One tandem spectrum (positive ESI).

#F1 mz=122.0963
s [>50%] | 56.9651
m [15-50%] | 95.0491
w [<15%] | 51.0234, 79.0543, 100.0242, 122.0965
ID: Tentative composition C8H12N+. Much of the strong signal is not assigned to this ion. Retention time: 428 s.

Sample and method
Species: Homo sapiens
Instrument: Q Exactive
Material: plasma
Clinical group: first episode psychosis
Dataset: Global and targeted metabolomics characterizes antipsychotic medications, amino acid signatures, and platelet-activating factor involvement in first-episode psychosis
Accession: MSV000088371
